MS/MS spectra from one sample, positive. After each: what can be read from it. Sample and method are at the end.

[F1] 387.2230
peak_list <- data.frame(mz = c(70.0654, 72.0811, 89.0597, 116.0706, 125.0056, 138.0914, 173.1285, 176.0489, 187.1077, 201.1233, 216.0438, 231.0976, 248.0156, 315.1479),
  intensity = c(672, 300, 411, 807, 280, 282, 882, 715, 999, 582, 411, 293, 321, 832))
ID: Ion formula probably C17H31N4O6+. Retention 0.6 min.
Assigned peaks: 231.0976: C9H15N2O5+; 201.1233: C9H17N2O3+; 187.1077: C8H15N2O3+; 173.1285: C8H17N2O2+; 138.0914: C8H12NO+; 116.0706: C5H10NO2+; 89.0597: C4H9O2+; 72.0811: C4H10N+; 70.0654: C4H8N+

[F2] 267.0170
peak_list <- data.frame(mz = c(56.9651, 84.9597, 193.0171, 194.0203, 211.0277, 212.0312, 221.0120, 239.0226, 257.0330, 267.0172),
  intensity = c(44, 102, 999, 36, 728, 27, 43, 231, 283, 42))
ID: Likely metal adduct ion. Retention 0.7 min.

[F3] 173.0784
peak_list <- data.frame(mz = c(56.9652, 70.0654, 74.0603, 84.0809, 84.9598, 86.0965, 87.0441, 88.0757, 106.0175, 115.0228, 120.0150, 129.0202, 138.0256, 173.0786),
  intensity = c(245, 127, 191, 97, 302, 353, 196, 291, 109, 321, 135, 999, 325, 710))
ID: Low-mass fragments fit 70.0654 C4H8N+. Retention 0.7 min.

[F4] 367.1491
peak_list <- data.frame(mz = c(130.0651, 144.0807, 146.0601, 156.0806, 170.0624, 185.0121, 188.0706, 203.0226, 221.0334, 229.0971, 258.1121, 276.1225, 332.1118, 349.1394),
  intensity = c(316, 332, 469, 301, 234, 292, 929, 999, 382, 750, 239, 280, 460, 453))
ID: Composition C17H23N2O7+; not identified further. Retention 0.7 min.
Assigned peaks: 349.1394: C17H21N2O6+ loss of H2O; 332.1118: C17H18NO6+ loss of H2O + NH3; 276.1225: C15H18NO4+ loss of C2H5NO3; 258.1121: C15H16NO3+; 229.0971: C13H13N2O2+; 188.0706: C11H10NO2+; 156.0806: C11H10N+; 146.0601: C9H8NO+; 144.0807: C10H10N+; 130.0651: C9H8N+

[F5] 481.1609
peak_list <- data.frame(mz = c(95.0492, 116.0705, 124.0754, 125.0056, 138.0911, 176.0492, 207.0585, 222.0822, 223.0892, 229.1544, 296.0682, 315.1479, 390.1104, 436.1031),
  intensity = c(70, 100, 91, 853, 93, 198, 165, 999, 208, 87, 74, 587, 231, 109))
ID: Ranked ion formulas (unconfirmed): C26H29N2O3S2+, score 0.38. Neutral losses: C2H7N to 436.1031. Low-mass fragments fit 116.0705 C5H10NO2+, 95.0492 C6H7O+. Retention 0.7 min.

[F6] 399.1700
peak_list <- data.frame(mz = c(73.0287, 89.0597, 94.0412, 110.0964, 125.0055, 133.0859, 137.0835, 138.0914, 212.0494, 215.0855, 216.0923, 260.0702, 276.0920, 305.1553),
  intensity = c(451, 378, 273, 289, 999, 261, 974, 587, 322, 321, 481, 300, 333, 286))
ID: Low-mass fragments fit 138.0914 C8H12NO+, 110.0964 C7H12N+, 89.0597 C4H9O2+, 73.0287 C3H5O2+. Possible markers: 89.0597 (polyethylene glycol unit). Retention 0.7 min.

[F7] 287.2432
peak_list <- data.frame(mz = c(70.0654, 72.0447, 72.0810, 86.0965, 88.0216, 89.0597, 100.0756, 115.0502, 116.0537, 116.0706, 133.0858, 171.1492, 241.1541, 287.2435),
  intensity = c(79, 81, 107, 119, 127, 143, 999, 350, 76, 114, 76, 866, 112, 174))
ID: C14H31N4O2+; most likely C14H30N4O2 as [M+H]+. No structure assigned. This scan alone may not settle the call. Retention 0.7 min.
Assigned peaks: 287.2435: C14H31N4O2+ precursor; 171.1492: C9H19N2O+; 116.0706: C5H10NO2+; 115.0502: C4H7N2O2+; 100.0756: C5H10NO+; 86.0965: C5H12N+; 72.0810: C4H10N+; 72.0447: C3H6NO+; 70.0654: C4H8N+
Chance of each structure for C14H30N4O2 [M+H]+: 0.34 N1,N12-Diacetylspermine, CC(=O)NCCCNCCCCNCCCNC(C)=O; 0.03 CC(=O)N(CCCN)CCCCN(CCCN)C(C)=O; 0.63 other

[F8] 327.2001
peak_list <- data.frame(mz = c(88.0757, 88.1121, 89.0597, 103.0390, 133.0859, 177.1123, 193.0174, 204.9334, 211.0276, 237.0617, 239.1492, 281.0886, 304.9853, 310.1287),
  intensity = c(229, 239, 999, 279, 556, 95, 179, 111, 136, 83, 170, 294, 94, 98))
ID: Likely heptaethylene glycol, OCCOCCOCCOCCOCCOCCOCCO (C14H30O8, [M+H]+). Retention 0.7 min.
Assigned peaks: 239.1492: C10H23O6+ loss of C4H8O2; 177.1123: C8H17O4+; 103.0390: C4H7O3+; 89.0597: C4H9O2+
Chance of each structure for C14H30O8 [M+H]+: 0.88 heptaethylene glycol, OCCOCCOCCOCCOCCOCCOCCO; 0.12 other

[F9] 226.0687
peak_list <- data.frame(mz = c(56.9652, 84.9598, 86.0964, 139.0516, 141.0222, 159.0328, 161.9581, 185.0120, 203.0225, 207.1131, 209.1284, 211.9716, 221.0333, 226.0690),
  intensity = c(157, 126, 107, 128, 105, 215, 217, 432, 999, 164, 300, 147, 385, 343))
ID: Composition C8H13NNaO5+; not identified further. This ion alone may not settle the call. Much of the strong signal is not assigned to this ion. Retention 0.7 min.

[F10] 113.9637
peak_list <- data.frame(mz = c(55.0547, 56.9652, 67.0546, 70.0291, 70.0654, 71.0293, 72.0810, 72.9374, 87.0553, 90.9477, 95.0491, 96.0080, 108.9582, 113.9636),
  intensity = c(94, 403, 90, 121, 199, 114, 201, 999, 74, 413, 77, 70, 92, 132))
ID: Likely iron adduct ion: FeC2H4NO+. Retention 0.7 min.

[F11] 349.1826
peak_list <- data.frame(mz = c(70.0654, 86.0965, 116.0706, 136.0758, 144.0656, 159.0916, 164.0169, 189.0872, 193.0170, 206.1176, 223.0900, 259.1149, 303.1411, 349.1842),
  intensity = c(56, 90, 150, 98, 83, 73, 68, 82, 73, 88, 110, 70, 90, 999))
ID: Neutral losses: C2H6O to 303.1411. Low-mass fragments fit 144.0656 C6H10NO3+, 136.0758 C8H10NO+, 116.0706 C5H10NO2+, 86.0965 C5H12N+, 70.0654 C4H8N+. Possible markers: 136.0758 (tyrosine immonium), 86.0965 (leucine or isoleucine immonium), 70.0654 (proline immonium). Retention 0.7 min.

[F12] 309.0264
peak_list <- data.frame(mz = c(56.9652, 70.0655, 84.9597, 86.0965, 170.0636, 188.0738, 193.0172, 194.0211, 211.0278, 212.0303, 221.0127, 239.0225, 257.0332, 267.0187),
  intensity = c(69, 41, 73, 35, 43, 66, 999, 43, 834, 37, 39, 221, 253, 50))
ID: Likely metal adduct ion. Retention 0.7 min.

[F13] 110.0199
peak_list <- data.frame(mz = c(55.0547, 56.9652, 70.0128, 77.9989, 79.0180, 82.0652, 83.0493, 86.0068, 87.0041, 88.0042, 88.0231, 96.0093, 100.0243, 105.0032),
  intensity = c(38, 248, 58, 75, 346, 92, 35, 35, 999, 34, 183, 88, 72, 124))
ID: Likely magnesium adduct ion: MgC2H4N3O+. This scan alone may not settle the call. Retention 0.7 min.

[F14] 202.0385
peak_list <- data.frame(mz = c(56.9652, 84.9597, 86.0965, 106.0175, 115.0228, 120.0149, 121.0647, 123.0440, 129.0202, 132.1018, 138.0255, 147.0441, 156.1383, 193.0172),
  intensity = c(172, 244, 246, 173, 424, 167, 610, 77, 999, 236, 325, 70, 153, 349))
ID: Low-mass fragments fit 123.0440 C7H7O2+. Retention 0.7 min.

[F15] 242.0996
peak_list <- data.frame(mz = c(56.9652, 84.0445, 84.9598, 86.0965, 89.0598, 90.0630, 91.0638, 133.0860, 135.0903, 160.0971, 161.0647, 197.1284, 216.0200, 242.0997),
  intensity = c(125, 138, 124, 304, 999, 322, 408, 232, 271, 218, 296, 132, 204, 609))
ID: Tentatively pantothenic acid, CC(C)(CO)C(O)C(=O)NCCC(=O)O (C9H17NO5, [M+Na]+). This scan alone may not settle the call. Retention 0.7 min.
Assigned peaks: 242.0997: C9H17NNaO5+ precursor; 160.0971: C7H14NO3+ loss of C2H3NaO2; 89.0598: C4H9O2+; 86.0965: C5H12N+; 84.0445: C4H6NO+
Chance of each structure for C9H17NO5 [M+Na]+: 0.54 pantothenic acid, CC(C)(CO)C(O)C(=O)NCCC(=O)O; 0.46 other

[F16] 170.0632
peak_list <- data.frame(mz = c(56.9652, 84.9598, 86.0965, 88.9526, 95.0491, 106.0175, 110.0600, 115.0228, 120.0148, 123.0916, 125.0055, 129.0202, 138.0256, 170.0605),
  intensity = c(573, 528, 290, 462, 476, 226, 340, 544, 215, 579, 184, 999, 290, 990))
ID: Neutral losses: C2H7N to 125.0055. Low-mass fragments fit 110.0600 C6H8NO+, 95.0491 C6H7O+. Retention 0.7 min.

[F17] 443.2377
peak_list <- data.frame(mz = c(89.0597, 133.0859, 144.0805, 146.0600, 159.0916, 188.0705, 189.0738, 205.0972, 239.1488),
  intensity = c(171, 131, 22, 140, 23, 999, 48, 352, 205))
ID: Ranked ion formulas (unconfirmed): C21H35N2O8+, score 0.43. Low-mass fragments fit 89.0597 C4H9O2+. Possible markers: 89.0597 (polyethylene glycol unit). Retention 0.7 min.

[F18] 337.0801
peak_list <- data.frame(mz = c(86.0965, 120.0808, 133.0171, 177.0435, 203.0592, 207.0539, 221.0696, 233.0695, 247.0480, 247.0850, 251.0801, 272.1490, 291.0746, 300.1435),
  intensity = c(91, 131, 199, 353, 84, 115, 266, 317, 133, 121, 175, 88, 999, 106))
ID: Likely metal adduct ion. Retention 0.8 min.

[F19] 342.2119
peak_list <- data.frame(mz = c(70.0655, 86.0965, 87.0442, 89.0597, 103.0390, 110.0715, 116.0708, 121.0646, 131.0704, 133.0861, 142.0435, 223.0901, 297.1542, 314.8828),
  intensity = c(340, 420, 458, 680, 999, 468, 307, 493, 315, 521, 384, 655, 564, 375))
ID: Ion formula probably C14H32NO8+. Retention 0.8 min.
Assigned peaks: 297.1542: C12H25O8+ loss of C2H7N; 131.0704: C6H11O3+; 121.0646: C8H9O+; 103.0390: C4H7O3+; 89.0597: C4H9O2+; 87.0442: C4H7O2+

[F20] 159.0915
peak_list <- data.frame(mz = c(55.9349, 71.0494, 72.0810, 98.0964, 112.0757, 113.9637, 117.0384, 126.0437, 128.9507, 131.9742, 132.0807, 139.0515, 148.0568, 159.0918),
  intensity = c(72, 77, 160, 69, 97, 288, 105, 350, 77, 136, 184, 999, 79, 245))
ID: Ion formula probably C10H11N2+. This scan alone may not settle the call. Much of the strong signal is not assigned to this ion. Retention 0.8 min.

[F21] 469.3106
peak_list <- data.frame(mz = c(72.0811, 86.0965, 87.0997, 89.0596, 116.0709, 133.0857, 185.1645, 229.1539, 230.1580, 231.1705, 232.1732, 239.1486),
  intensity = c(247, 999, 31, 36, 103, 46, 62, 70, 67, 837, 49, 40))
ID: Ranked ion formulas (unconfirmed): C21H45N2O9+, score 0.08. Low-mass fragments fit 116.0709 C5H10NO2+, 86.0965 C5H12N+, 72.0811 C4H10N+. Possible markers: 86.0965 (leucine or isoleucine immonium). Retention 0.8 min.

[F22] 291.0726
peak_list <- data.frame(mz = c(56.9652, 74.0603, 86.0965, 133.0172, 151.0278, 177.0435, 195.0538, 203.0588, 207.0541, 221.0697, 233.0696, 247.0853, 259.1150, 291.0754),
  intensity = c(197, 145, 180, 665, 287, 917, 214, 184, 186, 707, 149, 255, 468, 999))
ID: Likely calcium adduct ion: CaC8H20O7Na+. Retention 0.8 min.

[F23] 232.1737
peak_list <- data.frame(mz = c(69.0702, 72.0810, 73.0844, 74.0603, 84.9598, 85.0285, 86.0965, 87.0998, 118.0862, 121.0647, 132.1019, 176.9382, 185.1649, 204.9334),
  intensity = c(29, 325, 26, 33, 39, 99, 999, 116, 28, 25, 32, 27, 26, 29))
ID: Tentatively ValylIsoleucine, CCC(C)C(NC(=O)C(N)C(C)C)C(=O)O or a related isomer (C11H22N2O3, [M+H]+). What was isolated is the M+1 isotope of that ion. Retention 0.8 min.

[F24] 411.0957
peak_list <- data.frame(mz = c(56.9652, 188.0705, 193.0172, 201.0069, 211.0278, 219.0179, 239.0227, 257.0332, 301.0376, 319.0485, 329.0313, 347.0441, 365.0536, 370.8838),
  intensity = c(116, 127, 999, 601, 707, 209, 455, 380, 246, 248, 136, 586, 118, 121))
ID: Neutral losses: C2H6O to 365.0536. Retention 0.8 min.

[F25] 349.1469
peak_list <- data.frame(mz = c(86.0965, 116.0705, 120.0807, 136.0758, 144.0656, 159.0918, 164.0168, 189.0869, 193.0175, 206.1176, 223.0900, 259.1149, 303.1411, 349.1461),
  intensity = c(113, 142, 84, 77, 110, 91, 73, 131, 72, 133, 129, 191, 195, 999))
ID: Neutral losses: CH2O2 to 303.1411. Low-mass fragments fit 159.0918 C10H11N2+, 144.0656 C6H10NO3+, 136.0758 C8H10NO+, 120.0807 C8H10N+, 116.0705 C5H10NO2+, 86.0965 C5H12N+. Possible markers: 159.0918 (tryptophan immonium), 136.0758 (tyrosine immonium), 120.0807 (phenylalanine immonium). Retention 0.8 min.

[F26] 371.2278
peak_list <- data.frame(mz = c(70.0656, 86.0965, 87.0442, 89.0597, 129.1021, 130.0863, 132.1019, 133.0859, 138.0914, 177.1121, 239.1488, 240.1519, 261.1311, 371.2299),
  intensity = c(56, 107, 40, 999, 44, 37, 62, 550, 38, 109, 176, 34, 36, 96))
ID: Low-mass fragments fit 132.1019 C6H14NO2+, 89.0597 C4H9O2+, 86.0965 C5H12N+, 70.0656 C4H8N+. Possible markers: 89.0597 (polyethylene glycol unit). Retention 0.8 min.

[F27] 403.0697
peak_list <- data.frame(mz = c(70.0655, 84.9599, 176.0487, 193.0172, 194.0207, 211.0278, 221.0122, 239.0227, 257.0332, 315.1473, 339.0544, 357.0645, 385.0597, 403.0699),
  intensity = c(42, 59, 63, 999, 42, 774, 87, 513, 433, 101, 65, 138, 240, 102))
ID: Ranked ion formulas (unconfirmed): C19H16ClN2O6+, score 0.18; C17H15N4O6S+, score 0.15. Neutral losses: H2O to 385.0597, CH2O2 to 357.0645. Retention 0.8 min.

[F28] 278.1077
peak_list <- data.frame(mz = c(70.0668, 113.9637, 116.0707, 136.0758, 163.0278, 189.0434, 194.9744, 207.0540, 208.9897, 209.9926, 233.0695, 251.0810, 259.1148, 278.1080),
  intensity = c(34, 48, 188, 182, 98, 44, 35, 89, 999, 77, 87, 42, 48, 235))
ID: Low-mass fragments fit 116.0707 C5H10NO2+. Retention 0.9 min.

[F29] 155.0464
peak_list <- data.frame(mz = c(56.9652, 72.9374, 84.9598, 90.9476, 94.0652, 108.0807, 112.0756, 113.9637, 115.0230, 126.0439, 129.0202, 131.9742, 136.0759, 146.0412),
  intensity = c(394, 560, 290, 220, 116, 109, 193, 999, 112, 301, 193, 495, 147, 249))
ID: No confident match or formula. Retention 0.9 min.

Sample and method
Species: Homo sapiens
Mass spectrometer: Q Exactive
Study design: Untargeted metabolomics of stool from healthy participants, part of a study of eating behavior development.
Sample metadata: method: C18 RP-UHPLC, Q Exactive, positive mode; extract: ethanol-water (9:1); clinical group: healthy; material: stool
Study: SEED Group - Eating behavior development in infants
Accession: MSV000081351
